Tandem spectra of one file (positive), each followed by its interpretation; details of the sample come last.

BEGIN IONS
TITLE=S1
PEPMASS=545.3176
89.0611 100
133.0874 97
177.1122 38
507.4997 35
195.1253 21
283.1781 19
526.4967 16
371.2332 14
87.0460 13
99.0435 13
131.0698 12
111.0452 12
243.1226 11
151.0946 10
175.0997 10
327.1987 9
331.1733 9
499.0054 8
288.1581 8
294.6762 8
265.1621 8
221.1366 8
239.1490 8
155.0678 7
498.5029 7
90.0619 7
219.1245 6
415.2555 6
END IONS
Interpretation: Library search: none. No formula scored well. Retention time: 4.8 min.

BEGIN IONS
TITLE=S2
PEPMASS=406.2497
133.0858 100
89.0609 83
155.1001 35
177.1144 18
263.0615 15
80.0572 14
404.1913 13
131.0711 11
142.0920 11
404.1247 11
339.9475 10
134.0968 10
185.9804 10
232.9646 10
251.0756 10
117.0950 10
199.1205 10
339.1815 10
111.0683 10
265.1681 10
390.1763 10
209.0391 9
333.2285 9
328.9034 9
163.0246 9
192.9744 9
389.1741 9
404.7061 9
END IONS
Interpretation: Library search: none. No formula scored well. Retention time: 4.8 min.

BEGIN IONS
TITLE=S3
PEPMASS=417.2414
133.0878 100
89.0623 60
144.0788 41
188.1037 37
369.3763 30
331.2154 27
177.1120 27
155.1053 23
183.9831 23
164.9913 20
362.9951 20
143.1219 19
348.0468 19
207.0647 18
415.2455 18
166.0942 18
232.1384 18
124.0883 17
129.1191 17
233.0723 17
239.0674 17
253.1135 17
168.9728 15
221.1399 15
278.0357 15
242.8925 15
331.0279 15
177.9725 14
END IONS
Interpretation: Ion formula probably C26H34NaO3+. This ion alone may not settle the call. Some main peaks are unassigned, so the spectrum may be mixed. Retention time: 4.8 min.

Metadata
Source: Mus musculus
MS platform: maXis 4G
Preparation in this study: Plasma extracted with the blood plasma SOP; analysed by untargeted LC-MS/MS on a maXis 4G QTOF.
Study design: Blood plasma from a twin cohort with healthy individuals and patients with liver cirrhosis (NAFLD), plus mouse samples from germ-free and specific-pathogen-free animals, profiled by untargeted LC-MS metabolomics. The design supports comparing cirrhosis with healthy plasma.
Group: specific-pathogen-free mouse
Project: Nobel twin study blood plasma
